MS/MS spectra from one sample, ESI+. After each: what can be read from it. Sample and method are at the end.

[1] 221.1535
81.0701:132[C6H9+] 93.0699:126[C7H9+] 95.0857:136[C7H11+] 105.0702:115[C8H9+] 107.0858:173[C8H11+] 109.1012:169[C8H13+] 111.0804:90[C7H11O+] 119.0854:336[C9H11+] 121.1017:86[C9H13+] 133.1017:144[C10H13+] 147.1165:176[C11H15+] 156.9695:485 159.1169:73[C12H15+] 161.1325:512[C12H17+] 165.0900:80 175.1485:876[C13H19+] 203.1433:304[C14H19O+] 221.1534:999[C14H21O2+ precursor]
Call: Likely formula C14H20O2 ([M+H]+, ion C14H21O2+). tR 5.0 min.

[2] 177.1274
91.0544:101[C7H7+] 93.0700:230[C7H9+] 95.0855:103[C7H11+] 105.0700:90[C8H9+] 107.0491:97[C7H7O+] 107.0857:107[C8H11+] 117.0334:111 117.0699:214[C9H9+] 121.0648:107[C8H9O+] 121.1011:207[C9H13+] 131.0854:103[C10H11+] 133.1013:72[C10H13+] 135.1167:94[C10H15+] 145.0284:284 149.0599:90 159.1169:261[C12H15+] 172.9419:73 177.1274:999[C12H17O+ precursor]
Call: The ion is C12H17O+. tR 3.5 min.

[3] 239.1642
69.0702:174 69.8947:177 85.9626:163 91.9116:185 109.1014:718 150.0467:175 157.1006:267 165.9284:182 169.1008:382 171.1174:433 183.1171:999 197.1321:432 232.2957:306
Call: Best ion formula, uncertain: C14H23O3+. tR 4.3 min.

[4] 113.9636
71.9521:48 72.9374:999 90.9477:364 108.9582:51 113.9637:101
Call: Reads as iron adduct ion (FeC2H4NO+). tR 3.7 min.

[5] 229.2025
91.9113:102 113.0709:149[C5H9N2O+] 155.1180:530[C8H15N2O+] 183.0921:67 212.1756:80[C11H22N3O+] 229.2025:999[C11H25N4O+ precursor]
Call: Likely formula C11H24N4O ([M+H]+, ion C11H25N4O+). A better scan would help confirm this. tR 2.5 min.
Structure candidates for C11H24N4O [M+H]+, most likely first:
  NCCCNCCCCN1CCCNC1=O (in silico), p=0.13
  N-(3-aminopropyl)-N'-(3-isocyanatopropyl)butane-1,4-diamine, NCCCNCCCCNCCCN=C=O, p=0.03
  other, p=0.84

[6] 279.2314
67.0546:452[C5H7+] 71.0858:999[C5H11+] 81.0700:619[C6H9+] 91.0543:175[C7H7+] 93.0700:164[C7H9+] 95.0855:547[C7H11+] 99.0805:826[C6H11O+] 105.0699:163[C8H9+] 109.1012:207[C8H13+] 119.0855:167[C9H11+] 121.1012:209[C9H13+] 147.1168:861[C11H15+] 153.1273:174[C10H17O+] 163.1118:165[C11H15O+] 165.1275:467[C11H17O+] 243.2107:178[C18H27+] 261.2211:237[C18H29O+] 279.2316:634[C18H31O2+ precursor]
Call: The ion is C18H31O2+. tR 6.7 min.

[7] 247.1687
56.9653:284 81.0699:216[C6H9+] 95.0854:208[C7H11+] 105.0699:341[C8H9+] 107.0856:150[C8H11+] 119.0856:294[C9H11+] 124.0870:153 131.0856:126[C10H11+] 133.1011:206[C10H13+] 145.1013:125[C11H13+] 147.1167:325[C11H15+] 187.1487:376[C14H19+] 206.1138:387 211.1484:140[C16H19+] 215.1196:890 224.1248:999 229.1595:120[C16H21O+] 247.1692:824[C16H23O2+ precursor]
Call: The ion is C16H23O2+. tR 4.7 min.

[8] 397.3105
81.0699:152[C6H9+] 89.1106:72 95.0858:151[C7H11+] 105.0698:95[C8H9+] 107.0855:133[C8H11+] 131.0856:75[C10H11+] 135.1171:95[C10H15+] 147.1173:100[C11H15+] 149.1329:105[C11H17+] 159.1166:111[C12H15+] 161.1319:290[C12H17+] 213.1632:85[C16H21+] 215.1809:74 241.1943:113[C18H25+] 379.3065:95 397.3117:999[C27H41O2+ precursor]
Call: Best ion formula, uncertain: C27H41O2+. tR 5.4 min.

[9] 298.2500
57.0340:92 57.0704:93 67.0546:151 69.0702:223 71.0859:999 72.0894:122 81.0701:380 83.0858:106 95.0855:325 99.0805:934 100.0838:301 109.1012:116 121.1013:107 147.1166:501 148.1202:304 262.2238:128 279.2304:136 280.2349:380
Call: By mass alone: 147.1166 C11H15+, 121.1013 C9H13+, 109.1012 C8H13+, 99.0805 C6H11O+, 95.0855 C7H11+, 83.0858 C6H11+, 81.0701 C6H9+, 71.0859 C5H11+, 69.0702 C5H9+, 67.0546 C5H7+, 57.0704 C4H9+, 57.0340 C3H5O+. tR 5.6 min.

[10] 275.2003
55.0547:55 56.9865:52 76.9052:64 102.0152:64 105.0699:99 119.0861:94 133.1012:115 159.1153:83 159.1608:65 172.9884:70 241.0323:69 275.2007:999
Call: The ion is C18H27O2+. tR 6.4 min.

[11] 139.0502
56.9653:75 68.0498:58[C4H6N+] 69.0340:52[C4H5O+] 70.0654:57 74.0967:54 93.0448:126[C5H5N2+] 94.0651:54 95.0604:190[C5H7N2+] 96.0443:219[C5H6NO+] 97.0476:38 98.0599:33 112.0393:101[C5H6NO2+] 121.0396:817[C6H5N2O+] 139.0500:999[C6H7N2O2+ precursor]
Call: [M+H]+ of C6H6N2O2; best candidate, uncertain: Urocanic acid, O=C(O)C=Cc1cnc[nH]1. tR 0.3 min.
Structure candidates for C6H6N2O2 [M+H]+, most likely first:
  Urocanic acid, O=C(O)C=Cc1cnc[nH]1, p=0.66
  other, p=0.34

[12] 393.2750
69.0702:55[C5H9+] 70.0655:999[C4H8N+] 79.0545:52[C6H7+] 81.0700:56[C6H9+] 87.0918:383[C4H11N2+] 88.0758:67[C4H10NO+] 93.0700:71[C7H9+] 121.1013:115[C9H13+] 145.1005:50[C11H13+] 163.0746:46[C10H11O2+] 169.1017:60[C13H13+] 225.1646:51 239.9586:57 251.1355:48 357.2533:252[C22H33N2O2+] 375.2205:60 375.2624:375 393.2761:248[C22H37N2O4+ precursor]
Call: Likely formula C22H36N2O4 ([M+H]+, ion C22H37N2O4+). tR 4.2 min.

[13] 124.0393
80.0496:102[C5H6N+] 81.0528:6 95.0604:10 96.0443:59[C5H6NO+] 100.0243:6 119.0189:11 124.0393:999[C6H6NO2+ precursor]
Call: Likely nicotinic acid, O=C(O)c1cccnc1 (C6H5NO2, [M+H]+). tR 0.3 min.
Structure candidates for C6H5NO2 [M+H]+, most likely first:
  nicotinic acid, O=C(O)c1cccnc1, p=0.76
  Isonicotinic acid, O=C(O)c1ccncc1, p=0.10
  other, p=0.14

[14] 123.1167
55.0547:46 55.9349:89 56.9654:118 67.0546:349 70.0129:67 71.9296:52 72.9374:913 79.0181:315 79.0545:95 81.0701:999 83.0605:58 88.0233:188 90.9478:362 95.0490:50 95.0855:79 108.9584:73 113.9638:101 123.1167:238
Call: The ion is C9H15+. A better scan would help confirm this. tR 7.2 min.

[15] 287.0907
56.9653:67 81.0697:55[C6H9+] 95.0855:64 107.0851:52[C8H11+] 133.1020:71 141.1181:57 147.0443:130[C9H7O2+] 153.0184:657[C7H5O4+] 161.0599:401[C10H9O2+] 167.0344:410[C8H7O4+] 174.8125:57 185.1338:59 223.8123:57 225.1397:53 234.1446:87 287.0911:999[C16H15O5+ precursor]
Call: [M+H]+ of C16H14O5; best candidate, uncertain: Sakuranetin, COc1cc(O)c2c(c1)OC(c1ccc(O)cc1)CC2=O. A better scan would help confirm this. tR 5.0 min.
Structure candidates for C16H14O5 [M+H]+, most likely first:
  Sakuranetin, COc1cc(O)c2c(c1)OC(c1ccc(O)cc1)CC2=O, p=0.69
  Helichrysetin, COc1cc(O)cc(O)c1C(=O)C=Cc1ccc(O)cc1, p=0.03
  other, p=0.28

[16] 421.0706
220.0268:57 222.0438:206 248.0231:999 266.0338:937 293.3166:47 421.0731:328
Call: Candidate ion formulas, none certain: C18H17N2O8S+, score 0.30. tR 2.4 min.

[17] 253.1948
91.9125:48 155.0855:103[C12H11+] 169.1021:56[C13H13+] 183.1162:77[C14H15+] 197.1326:87[C15H17+] 211.1479:198[C16H19+] 225.1875:51 253.1954:999[C19H25+ precursor]
Call: The ion is C19H25+. A better scan would help confirm this. tR 5.4 min.

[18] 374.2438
68.5027:49 110.0713:262[C5H8N3+] 156.0767:945[C6H10N3O2+] 219.1747:999[C15H23O+]
Call: Likely formula C21H31N3O3 ([M+H]+, ion C21H32N3O3+). tR 3.5 min.
Structure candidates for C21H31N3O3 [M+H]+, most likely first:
  CC(C)(C)c1cc(CNC(Cc2cnc[nH]2)C(=O)O)cc(C(C)(C)C)c1O (in silico), p=0.20
  other, p=0.80

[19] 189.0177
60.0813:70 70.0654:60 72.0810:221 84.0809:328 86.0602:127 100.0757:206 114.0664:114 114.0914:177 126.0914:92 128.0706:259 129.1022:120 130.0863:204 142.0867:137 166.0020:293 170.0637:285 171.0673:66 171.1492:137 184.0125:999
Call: Unassigned. tR 0.3 min.

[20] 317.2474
81.0701:88[C6H9+] 93.0704:75[C7H9+] 95.0857:194[C7H11+] 98.9843:285 107.0857:213[C8H11+] 109.0283:76[C6H5O2+] 121.1011:75[C9H13+] 137.0963:262[C9H13O+] 147.1170:86[C11H15+] 159.1172:99[C12H15+] 161.1334:121[C12H17+] 173.1327:80[C13H17+] 187.1484:102[C14H19+] 211.1490:75 281.2256:371[C21H29+] 283.1547:99 299.2370:247[C21H31O+] 317.2477:999[C21H33O2+ precursor]
Call: Likely formula C21H32O2 ([M+H]+, ion C21H33O2+). tR 6.1 min.
Structure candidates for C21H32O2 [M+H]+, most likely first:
  5beta-pregnan-3,20-dione, CC(=O)C1CCC2C3CCC4CC(=O)CCC4(C)C3CCC12C, p=0.37
  CC1=C2CC(O)CCC2(C)C2CCC3(C)C(=O)C(C)CC3C2C1, p=0.11
  CC1=C2CCC3C(CCC4(C)C3CCC4(C)O)C2(C)CCC1=O, p=0.05
  Aglawone, CC=C1C(=O)CC2C3CCC4CC(O)CCC4(C)C3CCC12C, p=0.04
  CC(=O)C1(C)CCC2C3CCC4CC(O)CCC45C(CC21C)C35, p=0.04
  other, p=0.39

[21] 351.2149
81.0700:276[C6H9+] 95.0854:273[C7H11+] 107.0855:279[C8H11+] 109.1017:239[C8H13+] 121.1014:275[C9H13+] 145.1012:324[C11H13+] 157.1011:864[C12H13+] 169.1017:236[C13H13+] 171.1174:336[C13H15+] 197.1325:766 199.1490:264[C15H19+] 209.1328:583 211.1490:625 227.1435:553 239.1785:249[C18H23+] 307.2423:338 317.2253:557 335.2375:999
Call: Best ion formula, uncertain: C20H31O5+. tR 4.2 min.

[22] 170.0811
83.0492:160[C5H7O+] 84.0445:354[C4H6NO+] 84.0809:79[C5H10N+] 96.0807:125[C6H10N+] 100.0755:157[C5H10NO+] 110.0602:258[C6H8NO+] 110.0710:50 111.0442:144[C6H7O2+] 124.0758:279[C7H10NO+] 125.0712:387 126.0548:78[C6H8NO2+] 126.0745:124 128.0706:257[C6H10NO2+] 128.9507:171 142.0863:129[C7H12NO2+] 146.9615:134 152.0705:247[C8H10NO2+] 170.0811:999[C8H12NO3+ precursor]
Call: The ion is C8H12NO3+. tR 0.5 min.

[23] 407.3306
95.0854:106[C7H11+] 99.0459:59 107.0856:118[C8H11+] 121.1012:80[C9H13+] 133.1012:102[C10H13+] 145.1012:76[C11H13+] 147.1166:71[C11H15+] 150.1009:64 159.1167:75[C12H15+] 163.1479:60[C12H19+] 193.1283:84 201.1633:138[C15H21+] 208.9199:63 404.1913:65 407.3310:999[C29H43O+ precursor]
Call: Best ion formula, uncertain: C29H43O+. tR 7.4 min.
Structure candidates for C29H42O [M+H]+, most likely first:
  Cc1cccc(CC(C)C2C(O)CC3C4CC=C5CCCCC5(C)C4CCC32C)c1, p=0.04
  Cc1ccccc1CC(C)C1CCC2C3CC=C4CC(O)CCC4(C)C3CCC12C, p=0.03
  Cc1cccc(C)c1CCC1CCC2C3CC=C4CC(O)CCC4(C)C3CCC12C, p=0.03
  other, p=0.90

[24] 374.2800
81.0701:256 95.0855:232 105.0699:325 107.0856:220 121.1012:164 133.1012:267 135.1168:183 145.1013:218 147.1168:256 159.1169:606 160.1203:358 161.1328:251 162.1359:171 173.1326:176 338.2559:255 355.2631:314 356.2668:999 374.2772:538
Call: By mass alone: 173.1326 C13H17+, 161.1328 C12H17+, 159.1169 C12H15+, 147.1168 C11H15+, 145.1013 C11H13+, 135.1168 C10H15+, 133.1012 C10H13+, 121.1012 C9H13+, 107.0856 C8H11+, 105.0699 C8H9+, 95.0855 C7H11+, 81.0701 C6H9+. tR 4.7 min.

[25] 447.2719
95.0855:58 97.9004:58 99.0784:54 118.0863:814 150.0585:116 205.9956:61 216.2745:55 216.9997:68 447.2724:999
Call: By mass alone: 118.0863 C5H12NO2+, 95.0855 C7H11+. tR 4.0 min.

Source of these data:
Sample origin: Mus musculus
Mass spectrometer: Q Exactive
Setting: chronic disruption of rhythms
Strain: C57BL/6N
Method: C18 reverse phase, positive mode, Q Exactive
Latitude and longitude as deposited: 40.10 N, 107.25 W
Social defeat: SHC
Material: feces
Treatment: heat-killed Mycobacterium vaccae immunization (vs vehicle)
Time: day -1
Title: ONR Primary - Stool
